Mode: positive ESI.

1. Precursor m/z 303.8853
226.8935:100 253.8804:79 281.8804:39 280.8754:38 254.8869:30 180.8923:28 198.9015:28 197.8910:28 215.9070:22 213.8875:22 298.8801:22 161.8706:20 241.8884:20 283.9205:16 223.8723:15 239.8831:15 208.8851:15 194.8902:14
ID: Tentative composition C4H5Cl2KNO6S+. A better scan would help confirm this. Some main peaks are unassigned, so the spectrum may be mixed. Observed at 635 s.

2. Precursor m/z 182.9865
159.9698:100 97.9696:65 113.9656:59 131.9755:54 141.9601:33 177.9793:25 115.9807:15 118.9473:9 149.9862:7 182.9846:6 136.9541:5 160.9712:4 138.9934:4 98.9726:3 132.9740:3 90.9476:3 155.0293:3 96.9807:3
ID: Reads as inorganic or metal-containing ion. (p = 0.80). Observed at 633 s.

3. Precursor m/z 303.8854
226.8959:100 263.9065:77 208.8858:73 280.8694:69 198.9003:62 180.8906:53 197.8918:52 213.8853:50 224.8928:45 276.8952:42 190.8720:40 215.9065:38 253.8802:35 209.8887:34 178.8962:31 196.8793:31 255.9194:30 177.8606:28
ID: Tentative composition C4H5Cl2KNO6S+. A better scan would help confirm this. Observed at 630 s.

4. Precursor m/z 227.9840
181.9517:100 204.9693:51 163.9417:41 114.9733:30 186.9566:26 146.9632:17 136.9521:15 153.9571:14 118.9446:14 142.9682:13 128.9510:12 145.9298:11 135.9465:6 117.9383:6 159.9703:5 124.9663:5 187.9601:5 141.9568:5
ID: Reads as inorganic or metal-containing ion. (p = 0.80). Observed at 635 s.

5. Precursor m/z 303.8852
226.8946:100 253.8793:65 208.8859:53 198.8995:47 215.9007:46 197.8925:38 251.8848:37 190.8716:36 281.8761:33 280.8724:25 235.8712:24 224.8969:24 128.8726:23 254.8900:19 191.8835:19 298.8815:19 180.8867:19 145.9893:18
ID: Tentative composition C4H5Cl2KNO6S+. A better scan would help confirm this. Some main peaks are unassigned, so the spectrum may be mixed. Observed at 632 s.

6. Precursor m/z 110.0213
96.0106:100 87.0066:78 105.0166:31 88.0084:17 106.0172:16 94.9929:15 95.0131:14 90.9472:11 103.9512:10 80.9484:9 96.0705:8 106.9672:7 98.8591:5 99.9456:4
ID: No confident match or formula. Observed at 631 s.

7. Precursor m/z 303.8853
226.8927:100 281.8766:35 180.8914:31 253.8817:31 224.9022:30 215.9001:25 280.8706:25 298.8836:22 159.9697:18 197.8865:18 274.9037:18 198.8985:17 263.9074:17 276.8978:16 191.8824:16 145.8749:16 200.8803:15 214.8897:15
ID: Tentative composition C4H5Cl2KNO6S+. A better scan would help confirm this. Observed at 627 s.

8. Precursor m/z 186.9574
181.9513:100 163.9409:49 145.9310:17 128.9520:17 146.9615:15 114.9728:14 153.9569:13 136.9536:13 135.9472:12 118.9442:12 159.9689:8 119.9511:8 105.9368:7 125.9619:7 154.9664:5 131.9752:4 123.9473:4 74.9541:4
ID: Reads as inorganic or metal-containing ion. (p = 0.80). Observed at 634 s.

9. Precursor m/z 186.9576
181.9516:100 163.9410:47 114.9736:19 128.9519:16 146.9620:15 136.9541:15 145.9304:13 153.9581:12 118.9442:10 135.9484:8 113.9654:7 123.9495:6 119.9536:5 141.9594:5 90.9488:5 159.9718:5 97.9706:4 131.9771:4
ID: Reads as inorganic or metal-containing ion. (p = 0.80). Observed at 633 s.

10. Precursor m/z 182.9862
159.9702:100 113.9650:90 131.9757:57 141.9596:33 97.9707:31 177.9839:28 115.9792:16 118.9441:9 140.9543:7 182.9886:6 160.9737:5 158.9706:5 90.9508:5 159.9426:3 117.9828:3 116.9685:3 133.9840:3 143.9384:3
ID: Reads as inorganic or metal-containing ion. (p = 0.80). Observed at 626 s.

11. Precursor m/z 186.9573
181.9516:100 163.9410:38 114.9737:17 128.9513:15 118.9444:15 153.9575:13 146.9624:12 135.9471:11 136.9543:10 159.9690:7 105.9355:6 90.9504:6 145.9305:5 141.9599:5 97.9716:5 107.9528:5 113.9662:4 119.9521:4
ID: Reads as inorganic or metal-containing ion. (p = 0.80). Observed at 630 s.

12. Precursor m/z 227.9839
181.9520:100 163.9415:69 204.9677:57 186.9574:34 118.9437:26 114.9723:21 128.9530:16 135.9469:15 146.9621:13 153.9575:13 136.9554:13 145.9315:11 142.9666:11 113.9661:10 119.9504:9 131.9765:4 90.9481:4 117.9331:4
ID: Reads as inorganic or metal-containing ion. (p = 0.80). Observed at 630 s.

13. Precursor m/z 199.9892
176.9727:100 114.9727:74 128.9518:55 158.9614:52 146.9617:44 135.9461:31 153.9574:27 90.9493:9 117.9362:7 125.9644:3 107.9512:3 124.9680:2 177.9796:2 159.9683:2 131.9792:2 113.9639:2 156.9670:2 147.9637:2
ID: Reads as inorganic or metal-containing ion. (p = 0.80). Observed at 628 s.

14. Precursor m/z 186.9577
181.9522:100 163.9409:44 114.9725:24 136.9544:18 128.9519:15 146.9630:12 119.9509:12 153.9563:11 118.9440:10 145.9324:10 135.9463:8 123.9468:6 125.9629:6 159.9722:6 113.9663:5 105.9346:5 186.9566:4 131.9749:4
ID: Reads as inorganic or metal-containing ion. (p = 0.80). Observed at 632 s.

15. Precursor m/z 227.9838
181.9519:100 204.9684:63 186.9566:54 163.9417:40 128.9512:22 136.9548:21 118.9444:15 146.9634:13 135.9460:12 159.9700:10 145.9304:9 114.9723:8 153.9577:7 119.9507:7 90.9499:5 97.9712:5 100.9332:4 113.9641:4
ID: Reads as inorganic or metal-containing ion. (p = 0.80). Observed at 629 s.

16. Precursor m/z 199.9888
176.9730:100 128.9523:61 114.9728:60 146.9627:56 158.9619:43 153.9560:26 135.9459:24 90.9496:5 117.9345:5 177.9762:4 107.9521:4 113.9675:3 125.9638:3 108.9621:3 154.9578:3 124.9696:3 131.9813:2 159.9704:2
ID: Reads as inorganic or metal-containing ion. (p = 0.80). Observed at 627 s.

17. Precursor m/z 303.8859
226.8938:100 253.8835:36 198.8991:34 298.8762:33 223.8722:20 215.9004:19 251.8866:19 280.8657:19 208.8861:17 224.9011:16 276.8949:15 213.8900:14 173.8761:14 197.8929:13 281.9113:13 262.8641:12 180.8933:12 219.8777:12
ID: Tentative composition C4H5Cl2KNO6S+. A better scan would help confirm this. Some main peaks are unassigned, so the spectrum may be mixed. Observed at 626 s.

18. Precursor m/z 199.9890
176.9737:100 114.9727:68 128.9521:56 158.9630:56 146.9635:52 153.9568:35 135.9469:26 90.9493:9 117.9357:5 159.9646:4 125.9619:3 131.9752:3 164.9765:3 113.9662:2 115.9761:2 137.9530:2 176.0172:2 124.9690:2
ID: Reads as inorganic or metal-containing ion. (p = 0.80). Observed at 628 s.

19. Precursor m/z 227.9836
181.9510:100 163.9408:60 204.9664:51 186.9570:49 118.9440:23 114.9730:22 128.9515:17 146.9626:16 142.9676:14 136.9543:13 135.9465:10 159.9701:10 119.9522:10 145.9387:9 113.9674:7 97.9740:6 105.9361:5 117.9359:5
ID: Reads as inorganic or metal-containing ion. (p = 0.80). Observed at 634 s.

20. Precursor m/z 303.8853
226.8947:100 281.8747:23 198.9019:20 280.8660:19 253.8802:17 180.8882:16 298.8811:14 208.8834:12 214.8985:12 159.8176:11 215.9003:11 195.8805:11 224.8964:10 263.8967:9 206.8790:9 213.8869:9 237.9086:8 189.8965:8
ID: Tentative composition C4H5Cl2KNO6S+. A better scan would help confirm this. Some main peaks are unassigned, so the spectrum may be mixed. Observed at 628 s.

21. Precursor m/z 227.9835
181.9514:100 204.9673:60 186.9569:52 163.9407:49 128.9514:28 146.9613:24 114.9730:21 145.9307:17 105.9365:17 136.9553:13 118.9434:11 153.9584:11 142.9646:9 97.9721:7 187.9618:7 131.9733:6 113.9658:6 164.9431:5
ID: Reads as inorganic or metal-containing ion. (p = 0.80). Observed at 631 s.

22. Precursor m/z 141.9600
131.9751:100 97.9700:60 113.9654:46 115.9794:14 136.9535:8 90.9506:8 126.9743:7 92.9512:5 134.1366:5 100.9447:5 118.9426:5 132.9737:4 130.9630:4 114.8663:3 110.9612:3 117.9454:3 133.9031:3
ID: Reads as inorganic or metal-containing ion. (p = 0.80). Observed at 635 s.

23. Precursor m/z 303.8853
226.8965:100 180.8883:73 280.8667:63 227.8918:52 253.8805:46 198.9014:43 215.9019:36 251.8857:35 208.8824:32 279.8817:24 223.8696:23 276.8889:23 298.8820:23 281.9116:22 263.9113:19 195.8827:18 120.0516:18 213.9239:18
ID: Tentative composition C4H5Cl2KNO6S+. A better scan would help confirm this. Some main peaks are unassigned, so the spectrum may be mixed. Observed at 633 s.

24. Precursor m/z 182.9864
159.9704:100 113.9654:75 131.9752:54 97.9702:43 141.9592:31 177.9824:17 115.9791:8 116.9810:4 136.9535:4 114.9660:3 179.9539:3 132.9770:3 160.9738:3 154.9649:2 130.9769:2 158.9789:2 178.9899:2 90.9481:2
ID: Reads as inorganic or metal-containing ion. (p = 0.80). Observed at 634 s.

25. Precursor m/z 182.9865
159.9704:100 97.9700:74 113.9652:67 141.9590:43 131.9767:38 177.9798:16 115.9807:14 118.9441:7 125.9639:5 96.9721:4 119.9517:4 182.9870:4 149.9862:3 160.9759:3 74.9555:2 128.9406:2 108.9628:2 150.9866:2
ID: Reads as inorganic or metal-containing ion. (p = 0.80). Observed at 632 s.

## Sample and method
Acquired on: maXis
Run type: blank
Method: RP C18 LC-MS/MS positive, maXis qTOF
Project: AMG 500 antibiotics 09222016
